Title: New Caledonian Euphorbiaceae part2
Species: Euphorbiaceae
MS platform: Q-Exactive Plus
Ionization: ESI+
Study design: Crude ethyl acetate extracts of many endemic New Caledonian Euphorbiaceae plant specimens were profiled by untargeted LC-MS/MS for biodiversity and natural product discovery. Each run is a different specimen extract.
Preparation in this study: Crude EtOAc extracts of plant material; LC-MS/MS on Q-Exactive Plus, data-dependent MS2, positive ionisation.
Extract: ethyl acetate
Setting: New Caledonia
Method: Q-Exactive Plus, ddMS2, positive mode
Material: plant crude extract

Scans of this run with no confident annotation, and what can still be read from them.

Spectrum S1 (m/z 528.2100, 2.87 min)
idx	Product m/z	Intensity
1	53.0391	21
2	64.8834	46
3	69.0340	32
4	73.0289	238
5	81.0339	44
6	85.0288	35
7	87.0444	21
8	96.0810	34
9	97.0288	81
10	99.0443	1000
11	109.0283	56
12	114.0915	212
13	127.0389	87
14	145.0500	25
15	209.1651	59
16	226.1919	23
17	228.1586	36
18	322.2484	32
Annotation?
Small ions: 127.0389 C6H7O3+, 114.0915 C6H12NO+, 109.0283 C6H5O2+, 99.0443 C5H7O2+, 97.0288 C5H5O2+, 73.0289 C3H5O2+.

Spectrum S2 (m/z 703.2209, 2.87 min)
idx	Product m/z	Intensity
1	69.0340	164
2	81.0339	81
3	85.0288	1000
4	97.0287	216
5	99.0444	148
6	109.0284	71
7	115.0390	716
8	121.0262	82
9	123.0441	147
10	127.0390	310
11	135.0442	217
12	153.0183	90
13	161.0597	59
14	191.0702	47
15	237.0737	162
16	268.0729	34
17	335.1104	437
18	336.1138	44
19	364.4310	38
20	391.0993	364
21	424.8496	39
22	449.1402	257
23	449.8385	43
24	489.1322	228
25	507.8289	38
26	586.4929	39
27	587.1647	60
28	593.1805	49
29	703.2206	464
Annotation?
Small ions: 127.0390 C6H7O3+, 123.0441 C7H7O2+, 115.0390 C5H7O3+, 109.0284 C6H5O2+, 99.0444 C5H7O2+, 97.0287 C5H5O2+, 85.0288 C4H5O2+, 81.0339 C5H5O+, 69.0340 C4H5O+.

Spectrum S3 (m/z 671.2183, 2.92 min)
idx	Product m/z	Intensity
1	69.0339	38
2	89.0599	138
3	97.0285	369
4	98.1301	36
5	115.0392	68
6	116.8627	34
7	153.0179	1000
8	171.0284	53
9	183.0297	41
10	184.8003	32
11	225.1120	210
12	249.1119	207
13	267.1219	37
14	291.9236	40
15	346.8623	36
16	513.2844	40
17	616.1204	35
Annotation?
Small ions: 115.0392 C5H7O3+, 97.0285 C5H5O2+, 89.0599 C4H9O2+.

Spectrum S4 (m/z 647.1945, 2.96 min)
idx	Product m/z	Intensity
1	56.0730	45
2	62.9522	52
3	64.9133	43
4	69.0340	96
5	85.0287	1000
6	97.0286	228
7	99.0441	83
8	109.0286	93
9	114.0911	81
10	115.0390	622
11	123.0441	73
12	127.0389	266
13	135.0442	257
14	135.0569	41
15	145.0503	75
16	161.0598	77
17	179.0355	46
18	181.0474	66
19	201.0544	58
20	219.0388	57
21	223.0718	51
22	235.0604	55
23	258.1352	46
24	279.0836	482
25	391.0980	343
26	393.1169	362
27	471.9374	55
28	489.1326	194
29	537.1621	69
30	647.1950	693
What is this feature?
Small ions: 127.0389 C6H7O3+, 123.0441 C7H7O2+, 115.0390 C5H7O3+, 114.0911 C6H12NO+, 109.0286 C6H5O2+, 99.0441 C5H7O2+, 97.0286 C5H5O2+, 85.0287 C4H5O2+, 69.0340 C4H5O+.

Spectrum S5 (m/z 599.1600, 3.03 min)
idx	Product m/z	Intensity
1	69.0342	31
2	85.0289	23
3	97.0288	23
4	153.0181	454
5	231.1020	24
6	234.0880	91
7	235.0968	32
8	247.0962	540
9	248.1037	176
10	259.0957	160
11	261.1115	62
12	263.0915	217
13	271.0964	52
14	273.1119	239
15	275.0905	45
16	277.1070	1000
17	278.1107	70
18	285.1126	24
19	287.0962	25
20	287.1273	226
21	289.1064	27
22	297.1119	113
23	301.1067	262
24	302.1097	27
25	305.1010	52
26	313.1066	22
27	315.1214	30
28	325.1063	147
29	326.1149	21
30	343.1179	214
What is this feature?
Unknown.

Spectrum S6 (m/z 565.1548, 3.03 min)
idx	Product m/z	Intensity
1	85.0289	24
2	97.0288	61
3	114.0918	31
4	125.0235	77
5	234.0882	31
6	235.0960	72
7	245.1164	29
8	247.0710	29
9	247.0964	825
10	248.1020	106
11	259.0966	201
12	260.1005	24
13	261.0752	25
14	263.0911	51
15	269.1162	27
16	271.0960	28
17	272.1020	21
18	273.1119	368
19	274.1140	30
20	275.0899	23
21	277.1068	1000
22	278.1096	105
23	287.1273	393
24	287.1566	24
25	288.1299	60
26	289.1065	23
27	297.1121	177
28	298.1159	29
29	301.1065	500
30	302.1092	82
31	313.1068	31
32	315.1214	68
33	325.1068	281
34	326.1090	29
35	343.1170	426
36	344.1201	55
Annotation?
Small ions: 125.0235 C6H5O3+, 97.0288 C5H5O2+.

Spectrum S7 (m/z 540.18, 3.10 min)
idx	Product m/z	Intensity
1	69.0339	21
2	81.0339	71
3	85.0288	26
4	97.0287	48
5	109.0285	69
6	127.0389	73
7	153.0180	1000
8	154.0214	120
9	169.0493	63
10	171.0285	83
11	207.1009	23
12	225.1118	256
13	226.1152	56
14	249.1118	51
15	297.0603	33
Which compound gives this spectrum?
Small ions: 127.0389 C6H7O3+, 109.0285 C6H5O2+, 81.0339 C5H5O+.

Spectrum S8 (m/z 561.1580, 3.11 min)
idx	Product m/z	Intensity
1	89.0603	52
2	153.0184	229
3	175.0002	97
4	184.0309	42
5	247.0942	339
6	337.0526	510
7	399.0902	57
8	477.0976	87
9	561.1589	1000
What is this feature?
Small ions: 89.0603 C4H9O2+.

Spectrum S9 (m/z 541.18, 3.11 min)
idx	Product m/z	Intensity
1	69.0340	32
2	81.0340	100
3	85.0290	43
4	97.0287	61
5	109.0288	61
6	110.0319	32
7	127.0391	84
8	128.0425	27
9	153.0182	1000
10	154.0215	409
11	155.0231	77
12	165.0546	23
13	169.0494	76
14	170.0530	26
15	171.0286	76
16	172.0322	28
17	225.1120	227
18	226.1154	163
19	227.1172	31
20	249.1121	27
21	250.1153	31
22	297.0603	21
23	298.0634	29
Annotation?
Small ions: 127.0391 C6H7O3+, 109.0288 C6H5O2+, 97.0287 C5H5O2+, 81.0340 C5H5O+.

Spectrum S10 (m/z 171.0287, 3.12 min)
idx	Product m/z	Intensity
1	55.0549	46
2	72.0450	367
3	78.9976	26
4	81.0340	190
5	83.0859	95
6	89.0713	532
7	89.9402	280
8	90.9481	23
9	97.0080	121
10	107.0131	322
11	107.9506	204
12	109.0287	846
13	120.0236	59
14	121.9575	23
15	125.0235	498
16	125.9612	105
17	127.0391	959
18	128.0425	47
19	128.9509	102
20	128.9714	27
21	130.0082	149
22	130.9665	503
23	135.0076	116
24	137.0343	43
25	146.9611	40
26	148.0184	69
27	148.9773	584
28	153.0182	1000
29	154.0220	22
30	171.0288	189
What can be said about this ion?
Small ions: 127.0391 C6H7O3+, 125.0235 C6H5O3+, 109.0287 C6H5O2+, 81.0340 C5H5O+.

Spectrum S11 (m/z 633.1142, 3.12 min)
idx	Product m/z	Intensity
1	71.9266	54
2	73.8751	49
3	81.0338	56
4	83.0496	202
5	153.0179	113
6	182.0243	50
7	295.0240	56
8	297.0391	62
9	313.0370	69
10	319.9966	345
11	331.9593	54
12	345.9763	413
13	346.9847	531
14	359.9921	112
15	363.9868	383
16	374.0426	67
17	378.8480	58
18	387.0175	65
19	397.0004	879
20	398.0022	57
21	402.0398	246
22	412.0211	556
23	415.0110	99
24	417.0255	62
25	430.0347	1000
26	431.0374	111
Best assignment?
Small ions: 83.0496 C5H7O+, 81.0338 C5H5O+.

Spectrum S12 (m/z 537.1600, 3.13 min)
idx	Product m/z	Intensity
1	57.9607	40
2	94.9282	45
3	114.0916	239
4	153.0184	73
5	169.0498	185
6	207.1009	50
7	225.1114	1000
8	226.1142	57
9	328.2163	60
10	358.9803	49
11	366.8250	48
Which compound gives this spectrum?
Small ions: 169.0498 C8H9O4+, 114.0916 C6H12NO+.

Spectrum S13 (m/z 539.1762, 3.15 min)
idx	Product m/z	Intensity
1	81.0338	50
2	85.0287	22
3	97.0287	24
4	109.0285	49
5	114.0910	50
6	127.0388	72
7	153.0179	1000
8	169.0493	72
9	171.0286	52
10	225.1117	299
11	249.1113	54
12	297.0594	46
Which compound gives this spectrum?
Small ions: 127.0388 C6H7O3+, 81.0338 C5H5O+.

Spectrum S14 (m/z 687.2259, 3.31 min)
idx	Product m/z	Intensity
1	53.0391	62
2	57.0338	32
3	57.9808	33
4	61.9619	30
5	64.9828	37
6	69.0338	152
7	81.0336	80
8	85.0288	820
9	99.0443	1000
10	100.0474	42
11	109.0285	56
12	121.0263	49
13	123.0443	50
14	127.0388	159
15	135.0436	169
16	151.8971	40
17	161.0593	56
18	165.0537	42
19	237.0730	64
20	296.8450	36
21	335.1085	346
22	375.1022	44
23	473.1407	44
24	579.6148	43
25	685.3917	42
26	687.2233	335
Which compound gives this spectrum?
Small ions: 127.0388 C6H7O3+, 109.0285 C6H5O2+, 99.0443 C5H7O2+, 85.0288 C4H5O2+, 81.0336 C5H5O+, 69.0338 C4H5O+, 53.0391 C4H5+.

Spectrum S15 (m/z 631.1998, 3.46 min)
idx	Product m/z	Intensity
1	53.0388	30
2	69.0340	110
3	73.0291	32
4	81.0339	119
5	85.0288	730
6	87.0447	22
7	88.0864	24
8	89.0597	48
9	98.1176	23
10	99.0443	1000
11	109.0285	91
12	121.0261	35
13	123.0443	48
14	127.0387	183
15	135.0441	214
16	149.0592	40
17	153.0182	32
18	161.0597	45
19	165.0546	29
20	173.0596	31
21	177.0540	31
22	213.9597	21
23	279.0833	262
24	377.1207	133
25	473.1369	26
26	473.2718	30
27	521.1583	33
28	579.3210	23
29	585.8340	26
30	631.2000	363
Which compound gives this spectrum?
Small ions: 127.0387 C6H7O3+, 109.0285 C6H5O2+, 99.0443 C5H7O2+, 85.0288 C4H5O2+, 81.0339 C5H5O+, 69.0340 C4H5O+.

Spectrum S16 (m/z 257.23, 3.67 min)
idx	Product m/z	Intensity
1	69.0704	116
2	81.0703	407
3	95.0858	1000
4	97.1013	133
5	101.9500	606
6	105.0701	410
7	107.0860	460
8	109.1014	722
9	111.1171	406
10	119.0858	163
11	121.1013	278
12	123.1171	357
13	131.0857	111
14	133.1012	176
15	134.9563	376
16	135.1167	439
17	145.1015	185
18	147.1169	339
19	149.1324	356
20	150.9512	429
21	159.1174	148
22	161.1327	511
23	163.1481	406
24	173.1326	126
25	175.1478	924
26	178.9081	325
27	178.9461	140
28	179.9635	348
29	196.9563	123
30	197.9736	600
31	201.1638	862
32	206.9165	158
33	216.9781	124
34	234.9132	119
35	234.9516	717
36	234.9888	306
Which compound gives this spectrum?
Small ions: 111.1171 C8H15+, 97.1013 C7H13+, 69.0704 C5H9+.
